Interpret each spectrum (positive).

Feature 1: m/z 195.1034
167.0337:19 167.0696:59[C9H11O3+ (loss of C2H4)] 195.1028:100[precursor]
Annotation?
Likely formula C11H14O3 ([M+H]+, ion C11H15O3+). This scan alone may not settle the call. (p = 0.73). RT 312 s.
Structure candidates for C11H14O3 [M+H]+, most likely first: 12% ethyl (1R,5R)-8-oxobicyclo[3.2.1]oct-2-ene-1-carboxylate, CCOC(=O)C12C=CCC(CC1)C2=O | 88% none of these

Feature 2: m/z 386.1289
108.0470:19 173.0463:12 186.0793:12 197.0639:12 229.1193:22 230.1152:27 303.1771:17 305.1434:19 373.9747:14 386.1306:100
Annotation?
Candidate ion formulas, none certain: C16H25N3O4PS+, score 0.10. RT 290 s.

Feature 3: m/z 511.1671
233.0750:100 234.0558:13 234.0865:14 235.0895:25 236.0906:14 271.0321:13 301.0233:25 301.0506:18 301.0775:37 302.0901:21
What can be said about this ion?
Candidate ion formulas, none certain: C24H28N2NaO9+, score 0.09. RT 148 s.

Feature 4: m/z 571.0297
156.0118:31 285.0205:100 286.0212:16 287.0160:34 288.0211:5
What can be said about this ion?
Ion formula probably C20H19Cl2N8O4S2+. The selected precursor is its M+2 isotope peak. (p = 0.73). RT 166 s.

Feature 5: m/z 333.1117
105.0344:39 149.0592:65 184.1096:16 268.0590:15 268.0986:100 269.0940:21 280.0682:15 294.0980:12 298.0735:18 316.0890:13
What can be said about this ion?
Losses from the precursor: H2O + NH3 to 298.0735. Candidate ion formulas, none certain: C13H21N2O6S+, score 0.31. RT 303 s.

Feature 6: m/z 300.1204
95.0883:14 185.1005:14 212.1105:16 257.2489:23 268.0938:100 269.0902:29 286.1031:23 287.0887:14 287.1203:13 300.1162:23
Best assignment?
Ion formula probably C17H18NO4+. This scan alone may not settle the call. Much of the strong signal is not assigned to this ion. RT 280 s.

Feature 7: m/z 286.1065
121.1040:14 153.1489:16 168.0809:29[C12H10N+] 234.0694:15 240.2263:21 266.2709:24 268.0952:100[C16H14NO3+ (loss of H2O)] 269.0938:15 269.8535:6
What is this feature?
Likely formula C16H15NO4 ([M+H]+, ion C16H16NO4+). (p = 0.82). RT 302 s.
Structure candidates for C16H15NO4 [M+H]+, most likely first: 50% Coumarin 343, O=C(O)c1cc2cc3c4c(c2oc1=O)CCCN4CCC3 | 50% none of these

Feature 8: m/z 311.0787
92.0499:6[C6H6N+] 99.0699:4 155.0777:4 156.0124:13[C6H6NO2S+] 156.0768:22[C6H10N3O2+] 157.0757:5[C10H9N2+] 163.0802:5 190.1151:4 218.0321:5 311.0801:100[precursor]
Annotation?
Tentatively Sulfadimethoxine, COc1cc(NS(=O)(=O)c2ccc(N)cc2)nc(OC)n1 (C12H14N4O4S, [M+H]+). Class: Benzene and substituted derivatives. (p = 0.56). RT 210 s.
Structure candidates for C12H14N4O4S [M+H]+, most likely first: 56% Sulfadimethoxine, COc1cc(NS(=O)(=O)c2ccc(N)cc2)nc(OC)n1 | 8% Sulfadoxine, COc1ncnc(NS(=O)(=O)c2ccc(N)cc2)c1OC | 3% sulphamoprine, COc1cc(OC)nc(NS(=O)(=O)c2ccc(N)cc2)n1 | 33% none of these

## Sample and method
Instrument: maXis
Preparation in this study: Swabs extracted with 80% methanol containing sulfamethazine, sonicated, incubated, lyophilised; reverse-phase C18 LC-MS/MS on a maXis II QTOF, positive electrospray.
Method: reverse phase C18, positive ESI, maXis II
Run type: pooled QC
Title: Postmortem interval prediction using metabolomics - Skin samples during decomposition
